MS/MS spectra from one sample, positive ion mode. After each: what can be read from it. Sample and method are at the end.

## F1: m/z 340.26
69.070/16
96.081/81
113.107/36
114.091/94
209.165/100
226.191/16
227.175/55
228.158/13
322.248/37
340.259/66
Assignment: By mass alone: 114.091 C6H12NO+, 113.107 C6H13N2+, 96.081 C6H10N+, 69.070 C5H9+. Formula: undetermined. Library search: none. RT 1.7 min.

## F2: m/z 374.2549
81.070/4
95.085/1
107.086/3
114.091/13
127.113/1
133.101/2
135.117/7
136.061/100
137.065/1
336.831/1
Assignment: By mass alone: 114.091 C6H12NO+. Formula: undetermined. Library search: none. RT 2.9 min.

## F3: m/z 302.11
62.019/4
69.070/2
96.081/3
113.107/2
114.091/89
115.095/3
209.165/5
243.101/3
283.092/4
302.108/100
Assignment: By mass alone: 114.091 C6H12NO+. Formula: undetermined. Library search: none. RT 2.6 min.

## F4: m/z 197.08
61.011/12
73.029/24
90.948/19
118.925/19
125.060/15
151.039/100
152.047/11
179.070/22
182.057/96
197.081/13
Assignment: By mass alone: 125.060 C7H9O2+, 73.029 C3H5O2+. Formula: undetermined. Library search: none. RT 1.5 min.

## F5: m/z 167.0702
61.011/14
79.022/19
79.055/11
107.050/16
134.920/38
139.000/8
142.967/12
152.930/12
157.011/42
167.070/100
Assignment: By mass alone: 107.050 C7H7O+, 79.055 C6H7+. Formula: undetermined. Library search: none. RT 1.6 min.

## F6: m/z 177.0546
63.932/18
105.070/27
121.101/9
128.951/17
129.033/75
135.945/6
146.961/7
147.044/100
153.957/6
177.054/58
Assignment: By mass alone: 105.070 C8H9+. Formula: undetermined. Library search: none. RT 1.9 min.

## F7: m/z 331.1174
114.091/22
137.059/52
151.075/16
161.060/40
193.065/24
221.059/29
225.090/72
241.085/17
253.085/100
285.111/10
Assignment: By mass alone: 114.091 C6H12NO+. Formula: undetermined. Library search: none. RT 2.8 min.

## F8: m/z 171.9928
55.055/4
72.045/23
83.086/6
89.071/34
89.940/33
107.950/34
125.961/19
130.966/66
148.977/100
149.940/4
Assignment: Reads as inorganic or metal-containing ion. Estimated probability 0.80. RT 2.9 min.

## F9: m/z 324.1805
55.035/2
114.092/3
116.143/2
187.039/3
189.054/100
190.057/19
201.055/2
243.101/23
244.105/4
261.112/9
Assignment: Formula: undetermined. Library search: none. RT 2.6 min.

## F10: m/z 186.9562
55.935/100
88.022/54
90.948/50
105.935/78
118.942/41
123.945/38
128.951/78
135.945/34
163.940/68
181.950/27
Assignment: Reads as inorganic or metal-containing ion. Estimated probability 0.80. RT 2.8 min.

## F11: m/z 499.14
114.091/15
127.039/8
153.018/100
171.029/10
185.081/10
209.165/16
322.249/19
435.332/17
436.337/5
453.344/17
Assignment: By mass alone: 127.039 C6H7O3+, 114.091 C6H12NO+. Formula: undetermined. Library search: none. RT 1.9 min.

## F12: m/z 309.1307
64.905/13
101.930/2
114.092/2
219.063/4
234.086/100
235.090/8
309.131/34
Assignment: Formula: undetermined. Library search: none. RT 1.9 min.

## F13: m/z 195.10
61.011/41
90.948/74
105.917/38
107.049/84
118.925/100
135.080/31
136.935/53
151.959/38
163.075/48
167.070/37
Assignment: By mass alone: 107.049 C7H7O+. Formula: undetermined. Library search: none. RT 1.6 min.

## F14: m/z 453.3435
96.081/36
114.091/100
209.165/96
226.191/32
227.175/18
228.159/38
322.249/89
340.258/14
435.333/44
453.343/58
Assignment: By mass alone: 114.091 C6H12NO+, 96.081 C6H10N+. Formula: undetermined. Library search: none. RT 1.9 min.

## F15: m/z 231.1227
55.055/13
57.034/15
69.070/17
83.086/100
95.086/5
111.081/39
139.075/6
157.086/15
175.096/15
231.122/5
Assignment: By mass alone: 157.086 C8H13O3+, 111.081 C7H11O+, 95.086 C7H11+, 83.086 C6H11+, 69.070 C5H9+, 57.034 C3H5O+, 55.055 C4H7+. Formula: undetermined. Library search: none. RT 1.9 min.

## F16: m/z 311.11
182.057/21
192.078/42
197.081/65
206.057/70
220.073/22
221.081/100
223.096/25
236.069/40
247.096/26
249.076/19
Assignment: Formula: undetermined. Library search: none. RT 1.5 min.

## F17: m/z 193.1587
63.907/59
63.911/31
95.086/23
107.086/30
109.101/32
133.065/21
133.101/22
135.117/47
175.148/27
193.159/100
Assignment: By mass alone: 133.101 C10H13+, 109.101 C8H13+, 107.086 C8H11+, 95.086 C7H11+. Formula: undetermined. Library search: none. RT 2.2 min.

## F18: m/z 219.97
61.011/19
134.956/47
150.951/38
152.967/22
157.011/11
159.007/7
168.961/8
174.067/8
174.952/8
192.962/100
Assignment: Reads as inorganic or metal-containing ion. Estimated probability 0.80. RT 1.8 min.

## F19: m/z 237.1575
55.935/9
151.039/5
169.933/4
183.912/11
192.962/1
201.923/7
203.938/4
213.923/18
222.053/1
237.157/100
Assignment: Reads as inorganic or metal-containing ion. Estimated probability 0.80. RT 1.9 min.

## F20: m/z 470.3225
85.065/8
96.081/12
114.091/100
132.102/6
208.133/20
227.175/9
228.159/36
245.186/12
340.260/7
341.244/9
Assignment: By mass alone: 132.102 C6H14NO2+, 114.091 C6H12NO+, 96.081 C6H10N+, 85.065 C5H9O+. Formula: undetermined. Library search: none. RT 2.2 min.

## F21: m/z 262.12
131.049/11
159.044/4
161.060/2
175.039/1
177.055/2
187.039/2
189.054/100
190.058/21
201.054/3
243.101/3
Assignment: Likely calcium adduct ion: CaC9H22N2O4+. Estimated probability 0.53. RT 2.6 min.

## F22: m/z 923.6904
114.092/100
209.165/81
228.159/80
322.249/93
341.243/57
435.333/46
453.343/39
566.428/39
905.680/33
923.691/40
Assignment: By mass alone: 114.092 C6H12NO+. Formula: undetermined. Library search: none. RT 2.2 min.

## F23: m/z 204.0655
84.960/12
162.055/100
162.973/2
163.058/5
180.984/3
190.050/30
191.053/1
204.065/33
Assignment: Formula: undetermined. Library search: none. RT 1.8 min.

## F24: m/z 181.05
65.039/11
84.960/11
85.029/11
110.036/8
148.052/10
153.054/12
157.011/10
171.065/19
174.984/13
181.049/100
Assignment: By mass alone: 85.029 C4H5O2+, 65.039 C5H5+. Formula: undetermined. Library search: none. RT 2.0 min.

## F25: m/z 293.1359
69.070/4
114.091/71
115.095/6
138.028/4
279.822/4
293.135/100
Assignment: By mass alone: 114.091 C6H12NO+, 69.070 C5H9+. Formula: undetermined. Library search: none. RT 2.1 min.

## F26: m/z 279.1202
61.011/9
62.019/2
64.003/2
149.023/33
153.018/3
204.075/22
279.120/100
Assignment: Formula: undetermined. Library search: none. RT 1.6 min.

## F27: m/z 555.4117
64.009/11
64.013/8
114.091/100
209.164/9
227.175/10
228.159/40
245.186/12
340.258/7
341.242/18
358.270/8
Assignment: By mass alone: 114.091 C6H12NO+. Formula: undetermined. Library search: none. RT 2.8 min.

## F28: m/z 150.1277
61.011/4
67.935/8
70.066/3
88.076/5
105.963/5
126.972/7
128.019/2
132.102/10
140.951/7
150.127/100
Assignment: By mass alone: 70.066 C4H8N+. Possible markers: 70.066 (proline immonium). Formula: undetermined. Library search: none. RT 2.8 min.

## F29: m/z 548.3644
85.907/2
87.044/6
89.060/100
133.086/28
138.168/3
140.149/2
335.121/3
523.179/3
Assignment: By mass alone: 133.086 C6H13O3+, 89.060 C4H9O2+, 87.044 C4H7O2+. Possible markers: 133.086 (polyethylene glycol unit), 89.060 (polyethylene glycol unit). Formula: undetermined. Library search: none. RT 1.9 min.

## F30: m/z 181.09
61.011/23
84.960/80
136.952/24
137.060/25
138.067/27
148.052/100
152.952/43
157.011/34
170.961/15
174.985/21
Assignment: Formula: undetermined. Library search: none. RT 1.7 min.

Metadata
Sample origin: Euphorbiaceae
Acquired on: Q-Exactive Plus
Preparation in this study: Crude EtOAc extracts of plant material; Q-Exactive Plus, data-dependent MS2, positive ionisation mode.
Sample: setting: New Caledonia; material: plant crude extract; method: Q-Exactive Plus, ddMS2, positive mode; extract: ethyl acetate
Project: New Caledonian Euphorbiaceae part1
Accession: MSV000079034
